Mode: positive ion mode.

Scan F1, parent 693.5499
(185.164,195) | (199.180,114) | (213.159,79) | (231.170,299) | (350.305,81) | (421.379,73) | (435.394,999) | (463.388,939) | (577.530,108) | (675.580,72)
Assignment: Tentative formulas, best first: C37H78N2O7P+ (87% of fragment height). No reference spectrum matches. tR 14.8 min.

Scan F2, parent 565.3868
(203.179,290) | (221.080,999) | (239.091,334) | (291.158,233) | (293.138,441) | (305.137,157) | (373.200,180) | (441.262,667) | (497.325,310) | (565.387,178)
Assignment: Likely formula C36H52O5 ([M+H]+, ion C36H53O5+). tR 15.1 min.
Assigned peaks: 203.179 C15H23+ | 221.080 C12H13O4+ | 239.091 C12H15O5+ | 291.158 C17H23O4+ | 293.138 C16H21O5+ | 305.137 C17H21O5+ | 373.200 C22H29O5+ loss of C14H24 | 441.262 C27H37O5+ loss of C9H16 | 497.325 C31H45O5+ loss of C5H8 | 565.387 precursor
Structure candidates for C36H52O5 [M+H]+, most likely first: CCC(C)C(=O)C12C(=O)C3=C(OC(C)(C)C4OC34)C(CC=C(C)C)(CC(CC=C(C)C)C1(C)CCC=C(C)C)C2=O (in silico): 14% | none of these: 86%

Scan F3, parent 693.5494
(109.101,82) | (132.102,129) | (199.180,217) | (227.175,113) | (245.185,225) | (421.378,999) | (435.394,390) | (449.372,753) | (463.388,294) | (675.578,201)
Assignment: Fragments with one fitting formula: 132.102 C6H14NO2+, 109.101 C8H13+. No formula scored well. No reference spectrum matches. tR 14.6 min.

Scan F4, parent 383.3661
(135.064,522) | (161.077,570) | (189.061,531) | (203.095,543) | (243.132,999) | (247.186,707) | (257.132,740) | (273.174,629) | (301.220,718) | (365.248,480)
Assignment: Composition C28H47+; not identified further. This scan alone may not settle the call. Some main peaks are unassigned, so the spectrum may be mixed. tR 14.9 min.

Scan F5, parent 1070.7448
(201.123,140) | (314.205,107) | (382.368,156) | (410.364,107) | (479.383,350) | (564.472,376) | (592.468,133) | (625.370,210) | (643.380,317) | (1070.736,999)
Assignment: No formula scored well. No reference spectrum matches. tR 14.7 min.

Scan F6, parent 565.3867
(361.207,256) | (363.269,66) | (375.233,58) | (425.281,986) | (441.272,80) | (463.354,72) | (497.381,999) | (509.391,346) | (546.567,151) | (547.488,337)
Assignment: Tentative composition C36H53O5+. This scan alone may not settle the call. Some main peaks are unassigned, so the spectrum may be mixed. tR 14.8 min.

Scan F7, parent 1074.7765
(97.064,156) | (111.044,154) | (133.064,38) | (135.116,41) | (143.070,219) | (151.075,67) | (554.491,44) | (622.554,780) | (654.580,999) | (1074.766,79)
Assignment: Fragments with one fitting formula: 143.070 C7H11O3+, 111.044 C6H7O2+. No formula scored well. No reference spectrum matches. tR 14.6 min.

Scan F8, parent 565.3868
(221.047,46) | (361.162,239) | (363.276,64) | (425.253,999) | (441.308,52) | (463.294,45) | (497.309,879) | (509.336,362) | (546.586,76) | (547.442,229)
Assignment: Tentative composition C36H53O5+. This scan alone may not settle the call. Some main peaks are unassigned, so the spectrum may be mixed. tR 15.1 min.

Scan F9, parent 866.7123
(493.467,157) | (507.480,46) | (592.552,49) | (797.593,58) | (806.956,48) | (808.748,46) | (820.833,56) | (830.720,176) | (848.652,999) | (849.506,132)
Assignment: Tentative composition C55H94NO6+. The selected precursor is its M+2 isotope peak. tR 15.3 min.

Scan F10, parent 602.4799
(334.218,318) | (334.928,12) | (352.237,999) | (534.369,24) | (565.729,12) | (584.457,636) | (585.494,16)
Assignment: Tentative composition C34H68NO5S+. This scan alone may not settle the call. Some main peaks are unassigned, so the spectrum may be mixed. tR 14.7 min.

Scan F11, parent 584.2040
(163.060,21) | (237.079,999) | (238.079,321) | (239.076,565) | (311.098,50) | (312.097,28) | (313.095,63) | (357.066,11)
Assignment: Tentative formulas, best first: C29H34N3O8S+ (100% of fragment height). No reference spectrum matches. tR 14.9 min.

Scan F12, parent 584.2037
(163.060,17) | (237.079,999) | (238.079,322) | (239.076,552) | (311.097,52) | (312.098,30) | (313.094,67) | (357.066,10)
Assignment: Tentative formulas, best first: C29H34N3O8S+ (100% of fragment height). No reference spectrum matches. tR 14.8 min.

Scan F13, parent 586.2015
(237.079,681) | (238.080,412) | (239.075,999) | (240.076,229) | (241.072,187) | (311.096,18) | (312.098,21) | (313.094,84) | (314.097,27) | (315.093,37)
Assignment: Tentative formulas, best first: C28H32N3O11+ (96% of fragment height). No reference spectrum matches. tR 15.0 min.

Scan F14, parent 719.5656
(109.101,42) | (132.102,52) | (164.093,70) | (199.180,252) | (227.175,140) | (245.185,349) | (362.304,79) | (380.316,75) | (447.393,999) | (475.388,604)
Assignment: Fragments with one fitting formula: 164.093 C7H10N5+, 132.102 C6H14NO2+. Tentative formulas, best first: C39H80N2O7P+ (90% of fragment height); C41H75N4O6+ (90% of fragment height). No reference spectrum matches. tR 14.7 min.

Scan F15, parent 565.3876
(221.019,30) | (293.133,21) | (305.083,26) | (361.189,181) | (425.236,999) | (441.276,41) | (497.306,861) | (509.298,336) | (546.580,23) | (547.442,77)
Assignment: Tentative composition C36H53O5+. This scan alone may not settle the call. Some main peaks are unassigned, so the spectrum may be mixed. tR 14.9 min.

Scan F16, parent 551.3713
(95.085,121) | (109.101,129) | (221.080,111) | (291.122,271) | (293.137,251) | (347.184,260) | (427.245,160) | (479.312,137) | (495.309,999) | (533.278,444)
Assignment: Neutral losses: C4H8 to 495.309. Fragments with one fitting formula: 109.101 C8H13+, 95.085 C7H11+. No formula scored well. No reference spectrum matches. tR 14.7 min.

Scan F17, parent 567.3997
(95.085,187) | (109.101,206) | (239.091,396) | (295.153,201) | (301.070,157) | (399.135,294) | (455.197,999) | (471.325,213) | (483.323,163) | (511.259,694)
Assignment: Fragments with one fitting formula: 109.101 C8H13+, 95.085 C7H11+. No formula scored well. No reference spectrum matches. tR 14.6 min.

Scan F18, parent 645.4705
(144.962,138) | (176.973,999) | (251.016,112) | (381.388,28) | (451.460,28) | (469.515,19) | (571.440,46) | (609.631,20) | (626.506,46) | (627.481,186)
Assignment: Tentative composition C39H65O7+. This scan alone may not settle the call. Some main peaks are unassigned, so the spectrum may be mixed. tR 14.8 min.

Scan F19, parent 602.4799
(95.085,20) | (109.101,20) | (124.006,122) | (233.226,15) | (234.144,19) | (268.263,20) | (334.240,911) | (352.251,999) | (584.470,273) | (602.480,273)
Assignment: Tentative composition C34H68NO5S+. This scan alone may not settle the call. tR 14.7 min.
Assigned peaks: 124.006 C2H6NO3S+ | 334.240 C17H36NO3S+ | 352.251 C17H38NO4S+ | 584.470 C34H66NO4S+ loss of H2O | 602.480 precursor

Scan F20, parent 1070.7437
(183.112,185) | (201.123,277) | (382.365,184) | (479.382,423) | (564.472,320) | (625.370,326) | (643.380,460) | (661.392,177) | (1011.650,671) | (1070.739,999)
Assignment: No formula scored well. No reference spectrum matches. tR 14.8 min.

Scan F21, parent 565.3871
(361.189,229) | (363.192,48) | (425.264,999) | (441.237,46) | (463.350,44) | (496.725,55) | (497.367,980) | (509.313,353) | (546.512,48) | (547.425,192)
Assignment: Tentative composition C36H53O5+. This scan alone may not settle the call. Some main peaks are unassigned, so the spectrum may be mixed. tR 14.6 min.

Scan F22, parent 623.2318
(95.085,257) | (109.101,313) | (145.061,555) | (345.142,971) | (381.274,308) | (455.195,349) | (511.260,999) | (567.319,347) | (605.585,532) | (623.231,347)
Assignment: Fragments with one fitting formula: 145.061 C5H9N2O3+, 109.101 C8H13+, 95.085 C7H11+. No formula scored well. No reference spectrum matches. tR 14.9 min.

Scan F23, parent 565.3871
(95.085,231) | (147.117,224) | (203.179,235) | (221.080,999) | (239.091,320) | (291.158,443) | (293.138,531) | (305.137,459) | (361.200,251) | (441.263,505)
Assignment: Likely formula C36H52O5 ([M+H]+, ion C36H53O5+). tR 15.3 min.
Assigned peaks: 95.085 C7H11+ | 147.117 C11H15+ | 203.179 C15H23+ | 221.080 C12H13O4+ | 239.091 C12H15O5+ | 291.158 C17H23O4+ | 293.138 C16H21O5+ | 305.137 C17H21O5+ | 361.200 C21H29O5+ | 441.263 C27H37O5+ loss of C9H16
Structure candidates for C36H52O5 [M+H]+, most likely first: CCC(C)C(=O)C12C(=O)C3=C(OC(C)(C)C4OC34)C(CC=C(C)C)(CC(CC=C(C)C)C1(C)CCC=C(C)C)C2=O (in silico): 14% | none of these: 86%

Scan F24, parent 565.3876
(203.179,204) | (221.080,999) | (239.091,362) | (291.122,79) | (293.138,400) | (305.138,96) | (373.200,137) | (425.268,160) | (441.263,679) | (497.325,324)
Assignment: Likely formula C36H52O5 ([M+H]+, ion C36H53O5+). tR 14.9 min.
Assigned peaks: 203.179 C15H23+ | 221.080 C12H13O4+ | 239.091 C12H15O5+ | 291.122 C16H19O5+ | 293.138 C16H21O5+ | 305.138 C17H21O5+ | 373.200 C22H29O5+ loss of C14H24 | 425.268 C27H37O4+ loss of C9H16O | 441.263 C27H37O5+ loss of C9H16 | 497.325 C31H45O5+ loss of C5H8
Structure candidates for C36H52O5 [M+H]+, most likely first: CCC(C)C(=O)C12C(=O)C3=C(OC(C)(C)C4OC34)C(CC=C(C)C)(CC(CC=C(C)C)C1(C)CCC=C(C)C)C2=O (in silico): 14% | none of these: 86%

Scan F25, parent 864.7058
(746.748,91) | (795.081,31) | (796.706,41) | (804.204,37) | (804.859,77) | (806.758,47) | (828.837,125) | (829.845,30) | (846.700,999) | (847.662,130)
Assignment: Tentative composition C55H94NO6+. tR 15.2 min.

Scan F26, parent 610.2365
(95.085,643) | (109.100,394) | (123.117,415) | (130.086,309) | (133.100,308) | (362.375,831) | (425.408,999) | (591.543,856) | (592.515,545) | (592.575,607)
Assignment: Fragments with one fitting formula: 133.100 C10H13+, 130.086 C6H12NO2+, 123.117 C9H15+, 109.100 C8H13+, 95.085 C7H11+. No formula scored well. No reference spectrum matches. tR 14.9 min.

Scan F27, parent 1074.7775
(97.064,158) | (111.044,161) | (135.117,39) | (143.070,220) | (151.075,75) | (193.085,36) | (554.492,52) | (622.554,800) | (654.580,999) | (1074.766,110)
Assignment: Fragments with one fitting formula: 143.070 C7H11O3+, 111.044 C6H7O2+, 97.064 C6H9O+. No formula scored well. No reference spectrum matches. tR 14.8 min.

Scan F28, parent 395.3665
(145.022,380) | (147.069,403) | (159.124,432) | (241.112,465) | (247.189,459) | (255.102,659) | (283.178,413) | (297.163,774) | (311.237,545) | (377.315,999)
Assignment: Tentative composition C29H47+. This scan alone may not settle the call. Some main peaks are unassigned, so the spectrum may be mixed. tR 15.0 min.

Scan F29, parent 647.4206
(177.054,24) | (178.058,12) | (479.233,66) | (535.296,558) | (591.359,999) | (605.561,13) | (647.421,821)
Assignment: Neutral losses: C4H8 to 591.359. Tentative formulas, best first: C30H63O14+ (91% of fragment height). If right, neutral C30H62O14, [M+H]+. Under C30H63O14+: main product ions: 591.359 C26H55O14+, 535.296 C22H47O14+, 479.233 C18H39O14+. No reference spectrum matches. tR 15.2 min.

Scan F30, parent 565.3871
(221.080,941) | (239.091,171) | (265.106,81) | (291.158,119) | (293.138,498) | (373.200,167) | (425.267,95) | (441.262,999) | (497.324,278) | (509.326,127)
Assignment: Likely formula C36H52O5 ([M+H]+, ion C36H53O5+). tR 14.6 min.
Assigned peaks: 221.080 C12H13O4+ | 239.091 C12H15O5+ | 265.106 C14H17O5+ | 291.158 C17H23O4+ | 293.138 C16H21O5+ | 373.200 C22H29O5+ loss of C14H24 | 425.267 C27H37O4+ loss of C9H16O | 441.262 C27H37O5+ loss of C9H16 | 497.324 C31H45O5+ loss of C5H8 | 509.326 C32H45O5+ loss of C4H8
Structure candidates for C36H52O5 [M+H]+, most likely first: CCC(C)C(=O)C12C(=O)C3=C(OC(C)(C)C4OC34)C(CC=C(C)C)(CC(CC=C(C)C)C1(C)CCC=C(C)C)C2=O (in silico): 14% | none of these: 86%

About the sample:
Source given for the study: soil microbial community
Mass spectrometer: LTQ Orbitrap Velos Pro
Time: 20 min after wet-up
Method: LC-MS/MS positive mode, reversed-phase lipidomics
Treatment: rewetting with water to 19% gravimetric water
Material: arid grassland soil
Data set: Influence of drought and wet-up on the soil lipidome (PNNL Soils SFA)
Tags: soil lipidomics, drought, wet-up
